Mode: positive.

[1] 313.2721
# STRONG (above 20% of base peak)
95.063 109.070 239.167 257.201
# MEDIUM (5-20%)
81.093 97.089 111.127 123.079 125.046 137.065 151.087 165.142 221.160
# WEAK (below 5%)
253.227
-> Tentative composition C19H37O3+. A better scan would help confirm this. Some main peaks are unassigned, so the spectrum may be mixed. Retention time: 58.3 min.

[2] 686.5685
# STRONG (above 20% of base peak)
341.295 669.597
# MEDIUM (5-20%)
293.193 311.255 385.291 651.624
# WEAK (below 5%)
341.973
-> Tentative composition C43H76NO5+. A better scan would help confirm this. Retention time: 58.3 min.

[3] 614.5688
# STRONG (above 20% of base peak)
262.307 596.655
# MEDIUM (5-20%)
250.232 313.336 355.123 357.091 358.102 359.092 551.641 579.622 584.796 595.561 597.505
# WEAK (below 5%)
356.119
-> Tentative composition C37H76NO5+. A better scan would help confirm this. Some main peaks are unassigned, so the spectrum may be mixed. Retention time: 58.3 min.

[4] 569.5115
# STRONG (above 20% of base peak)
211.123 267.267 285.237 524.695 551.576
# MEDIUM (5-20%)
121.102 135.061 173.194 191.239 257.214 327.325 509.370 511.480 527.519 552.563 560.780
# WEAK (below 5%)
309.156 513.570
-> Tentative composition C35H69O5+. Some main peaks are unassigned, so the spectrum may be mixed. Retention time: 58.4 min.

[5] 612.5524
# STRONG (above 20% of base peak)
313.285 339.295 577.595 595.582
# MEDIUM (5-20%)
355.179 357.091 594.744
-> Tentative composition C37H74NO5+. Some main peaks are unassigned, so the spectrum may be mixed. Retention time: 58.5 min.

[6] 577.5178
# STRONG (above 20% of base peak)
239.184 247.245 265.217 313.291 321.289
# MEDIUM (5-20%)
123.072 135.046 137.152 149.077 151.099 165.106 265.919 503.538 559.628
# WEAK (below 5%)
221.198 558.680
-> Ion formula C37H69O4+; adduct and structure open. A better scan would help confirm this. Retention time: 58.5 min.

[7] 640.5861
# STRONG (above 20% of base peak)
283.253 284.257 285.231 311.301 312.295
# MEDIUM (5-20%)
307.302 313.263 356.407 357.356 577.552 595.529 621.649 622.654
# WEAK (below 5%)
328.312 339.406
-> Tentative composition C39H78NO5+. A better scan would help confirm this. Retention time: 58.5 min.

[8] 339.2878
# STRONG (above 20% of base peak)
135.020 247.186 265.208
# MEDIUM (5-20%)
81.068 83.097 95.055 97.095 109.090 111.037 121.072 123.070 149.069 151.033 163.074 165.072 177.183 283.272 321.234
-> Ion formula C21H39O3+; adduct and structure open. A better scan would help confirm this. Some main peaks are unassigned, so the spectrum may be mixed. Retention time: 58.6 min.

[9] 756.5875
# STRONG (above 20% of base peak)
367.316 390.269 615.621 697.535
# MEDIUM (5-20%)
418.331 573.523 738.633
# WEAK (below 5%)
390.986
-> Ion formula C43H83NO7P+; adduct and structure open. A better scan would help confirm this. Retention time: 58.7 min.

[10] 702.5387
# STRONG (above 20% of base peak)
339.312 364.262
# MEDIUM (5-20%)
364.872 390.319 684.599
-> Tentative composition C39H77NO7P+. Class: Glycerophospholipids. (p = 0.85). Retention time: 58.8 min.
Annotated peaks: 364.262 = C25H34NO+

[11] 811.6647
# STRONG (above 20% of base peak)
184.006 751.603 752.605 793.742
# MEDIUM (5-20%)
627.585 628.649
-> Likely the lipid SM 42:3;O2 (C47H91N2O6P, [M+H]+). A better scan would help confirm this. (p = 0.78). Retention time: 58.8 min.
Annotated peaks: 627.585 = C46H75+; 752.605 = C45H85O6P+•

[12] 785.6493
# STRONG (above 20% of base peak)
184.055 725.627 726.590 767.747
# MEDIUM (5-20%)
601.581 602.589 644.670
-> Tentative composition C45H90N2O6P+. (p = 0.72). Retention time: 58.8 min.
Annotated peaks: 644.670 = C44H86NO+; 725.627 = C43H86N2O4P+

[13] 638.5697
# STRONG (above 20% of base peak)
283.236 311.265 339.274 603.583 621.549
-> Ion formula C39H76NO5+; adduct and structure open. A better scan would help confirm this. Retention time: 58.8 min.

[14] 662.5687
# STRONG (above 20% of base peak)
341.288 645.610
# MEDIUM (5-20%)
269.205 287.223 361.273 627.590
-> Tentative composition C41H76NO5+. Some main peaks are unassigned, so the spectrum may be mixed. Retention time: 58.8 min.

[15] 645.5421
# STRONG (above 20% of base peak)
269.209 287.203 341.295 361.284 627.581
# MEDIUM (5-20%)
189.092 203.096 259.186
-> Ion formula C41H73O5+; adduct and structure open. A better scan would help confirm this. Retention time: 58.9 min.

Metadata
Species: Mus musculus
Mass spectrometer: LTQ Orbitrap Velos Pro
Time: 7 days
Material: lung
Method: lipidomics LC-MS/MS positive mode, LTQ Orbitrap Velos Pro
Treatment: mock inoculation (PBS)
Dataset: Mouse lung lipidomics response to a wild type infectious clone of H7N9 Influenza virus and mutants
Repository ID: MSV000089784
